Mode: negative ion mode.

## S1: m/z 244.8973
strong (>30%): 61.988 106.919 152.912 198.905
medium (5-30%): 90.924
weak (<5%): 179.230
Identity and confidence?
Reads as inorganic or metal-containing ion. Confidence 0.80. Eluted at 192 s. Collision energy 77.

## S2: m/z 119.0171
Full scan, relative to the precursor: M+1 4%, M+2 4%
strong (>30%): 76.970 [CHO2S- loss of C3H6] 119.017 [C4H7O2S- precursor]
medium (5-30%): 59.967 60.975 [CHOS- loss of C3H6O]
Annotation?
Ion formula probably C4H7O2S-. Confidence 0.51. Eluted at 198 s. Collision energy 77.

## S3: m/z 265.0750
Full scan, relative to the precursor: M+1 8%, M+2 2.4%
strong (>30%): 59.014 [C2H3O2-]
medium (5-30%): 79.924 80.961 85.030 [C4H5O2-] 96.961 [HO4S-] 237.077
Which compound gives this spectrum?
Likely formula C10H18O6S ([M-H]-, ion C10H17O6S-). A better scan would help confirm this. Confidence 0.76. Eluted at 189 s. Collision energy 77.

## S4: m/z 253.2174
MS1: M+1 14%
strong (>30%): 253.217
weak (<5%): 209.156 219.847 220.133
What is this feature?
Composition C16H29O2-; not identified further. Possibly formed in the source. Eluted at 191 s. Collision energy 77.

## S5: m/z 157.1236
strong (>30%): 59.014 [C2H3O2- loss of C7H14] 157.123 [C9H17O2- precursor]
medium (5-30%): 50.979 70.902 115.027
Best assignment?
Likely formula C9H18O2 ([M-H]-, ion C9H17O2-). Confidence 0.78. The spectrum may be mixed. Eluted at 192 s. Collision energy 77.
Candidates for C9H18O2 [M-H]-, with the chance of each: Heptyl acetate, CCCCCCCOC(C)=O, p=0.28; none of these, p=0.72

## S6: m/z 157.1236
strong (>30%): 59.014 [C2H3O2- loss of C7H14] 157.123 [C9H17O2- precursor]
medium (5-30%): 90.926 98.978 142.872
Identity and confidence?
Likely formula C9H18O2 ([M-H]-, ion C9H17O2-). Confidence 0.86. The spectrum may be mixed. Eluted at 196 s. Collision energy 77.
Candidates for C9H18O2 [M-H]-, with the chance of each: Heptyl acetate, CCCCCCCOC(C)=O, p=0.28; none of these, p=0.72

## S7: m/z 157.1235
strong (>30%): 59.014 [C2H3O2- loss of C7H14] 157.124 [C9H17O2- precursor]
medium (5-30%): 57.913 124.947 149.864
Which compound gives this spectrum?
Likely formula C9H18O2 ([M-H]-, ion C9H17O2-). Confidence 0.83. The spectrum may be mixed. Eluted at 188 s. Collision energy 77.
Candidates for C9H18O2 [M-H]-, with the chance of each: Heptyl acetate, CCCCCCCOC(C)=O, p=0.28; none of these, p=0.72

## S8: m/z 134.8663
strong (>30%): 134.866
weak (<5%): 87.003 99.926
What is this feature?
Reads as inorganic or metal-containing ion. A better scan would help confirm this. Confidence 0.78. The spectrum may be mixed. Eluted at 193 s. Collision energy 77.

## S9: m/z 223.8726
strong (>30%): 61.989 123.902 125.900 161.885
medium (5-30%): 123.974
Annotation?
Reads as inorganic or metal-containing ion. Confidence 0.80. Eluted at 188 s. Collision energy 77.

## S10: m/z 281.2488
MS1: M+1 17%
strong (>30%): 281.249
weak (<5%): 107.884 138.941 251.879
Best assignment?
Composition C18H33O2-; not identified further. Possibly formed in the source. Eluted at 196 s. Collision energy 77.

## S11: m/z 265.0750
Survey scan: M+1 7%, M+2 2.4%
strong (>30%): 59.014 [C2H3O2-]
medium (5-30%): 73.915 79.958 96.960 [HO4S-] 251.071
Annotation?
Likely formula C10H18O6S ([M-H]-, ion C10H17O6S-). A better scan would help confirm this. Confidence 0.74. Eluted at 193 s. Collision energy 77.

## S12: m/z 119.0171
strong (>30%): 76.970 [CHO2S- loss of C3H6] 119.017 [C4H7O2S- precursor]
medium (5-30%): 59.967 60.975 [CHOS- loss of C3H6O] 101.006 [C4H5OS- loss of H2O]
Identity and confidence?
Ion formula probably C4H7O2S-. Likely class: Sulfonyls. Confidence 0.51. Eluted at 194 s. Collision energy 77.

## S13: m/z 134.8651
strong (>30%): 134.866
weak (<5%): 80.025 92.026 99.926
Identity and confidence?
Reads as inorganic or metal-containing ion. A better scan would help confirm this. Confidence 0.78. The spectrum may be mixed. Eluted at 194 s. Collision energy 77.

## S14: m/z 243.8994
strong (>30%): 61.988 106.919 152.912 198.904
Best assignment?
Reads as inorganic or metal-containing ion. Confidence 0.80. Eluted at 195 s. Collision energy 77.

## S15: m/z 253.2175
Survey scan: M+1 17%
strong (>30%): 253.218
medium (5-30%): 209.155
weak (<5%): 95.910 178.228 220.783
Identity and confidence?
Composition C16H29O2-; not identified further. Possibly formed in the source. Eluted at 194 s. Collision energy 77.

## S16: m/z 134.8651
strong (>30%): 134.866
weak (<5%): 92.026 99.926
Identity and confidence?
Reads as inorganic or metal-containing ion. A better scan would help confirm this. Confidence 0.78. The spectrum may be mixed. Eluted at 187 s. Collision energy 77.

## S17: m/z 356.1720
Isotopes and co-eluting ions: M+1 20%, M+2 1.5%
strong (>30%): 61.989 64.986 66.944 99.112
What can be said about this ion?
Ion formula probably C17H26NO7-. A better scan would help confirm this. Much of the strong signal is not assigned to this ion. Eluted at 193 s. Collision energy 77.

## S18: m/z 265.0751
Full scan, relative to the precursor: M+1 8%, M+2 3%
strong (>30%): 59.014 [C2H3O2-]
medium (5-30%): 54.983 71.091 96.961 [HO4S-] 120.964
Annotation?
Ion formula probably C10H17O6S-. Confidence 0.71. Eluted at 196 s. Collision energy 77.

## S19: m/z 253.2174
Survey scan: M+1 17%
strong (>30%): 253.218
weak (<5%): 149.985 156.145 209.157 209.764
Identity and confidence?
Composition C16H29O2-; not identified further. Possibly formed in the source. Eluted at 188 s. Collision energy 77.

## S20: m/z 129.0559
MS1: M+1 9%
strong (>30%): 111.046 [C6H7O2- loss of H2O] 129.056 [C6H9O3- precursor]
medium (5-30%): 44.053 85.066 [C5H9O- loss of CO2]
Annotation?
Likely formula C6H10O3 ([M-H]-, ion C6H9O3-). Confidence 0.89. Eluted at 195 s. Collision energy 77.
Candidates for C6H10O3 [M-H]-, with the chance of each: 6-Oxohexanoic acid, O=CCCCCC(=O)O, p=0.37; 2-(hydroxymethyl)pentanedial, O=CCCC(C=O)CO, p=0.17; 4-keto-n-caproic acid, CCC(=O)CCC(=O)O, p=0.07; none of these, p=0.39

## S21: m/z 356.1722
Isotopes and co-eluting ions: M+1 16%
strong (>30%): 61.988 76.032 [C6H4-•] 186.986 340.046
Best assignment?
Ion formula probably C17H26NO7-. A better scan would help confirm this. Confidence 0.81. Eluted at 197 s. Collision energy 77.

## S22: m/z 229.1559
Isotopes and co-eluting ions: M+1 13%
strong (>30%): 130.088 [C6H12NO2- loss of C5H9NO] 185.166 [C10H21N2O- loss of CO2] 229.156 [C11H21N2O3- precursor]
medium (5-30%): 69.965 105.952
What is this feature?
Likely formula C11H22N2O3 ([M-H]-, ion C11H21N2O3-). Confidence 0.90. Eluted at 187 s. Collision energy 77.
Candidates for C11H22N2O3 [M-H]-, with the chance of each: Valylleucine, CC(C)CC(NC(=O)C(N)C(C)C)C(=O)O, p=0.40; 2-(5-aminopentanoylamino)-4-methylpentanoic acid, CC(C)CC(NC(=O)CCCCN)C(=O)O, p=0.22; none of these, p=0.38

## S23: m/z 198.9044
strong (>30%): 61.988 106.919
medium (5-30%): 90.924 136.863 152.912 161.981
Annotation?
Reads as inorganic or metal-containing ion. Confidence 0.80. Eluted at 187 s. Collision energy 77.

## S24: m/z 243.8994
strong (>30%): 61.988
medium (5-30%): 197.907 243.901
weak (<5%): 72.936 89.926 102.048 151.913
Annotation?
Reads as inorganic or metal-containing ion. A better scan would help confirm this. Confidence 0.78. Eluted at 192 s. Collision energy 77.

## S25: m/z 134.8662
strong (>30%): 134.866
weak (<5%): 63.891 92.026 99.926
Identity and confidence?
Reads as inorganic or metal-containing ion. A better scan would help confirm this. Confidence 0.78. The spectrum may be mixed. Eluted at 189 s. Collision energy 77.

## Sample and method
MS platform: Thermo Orbitrap Exploris 240
This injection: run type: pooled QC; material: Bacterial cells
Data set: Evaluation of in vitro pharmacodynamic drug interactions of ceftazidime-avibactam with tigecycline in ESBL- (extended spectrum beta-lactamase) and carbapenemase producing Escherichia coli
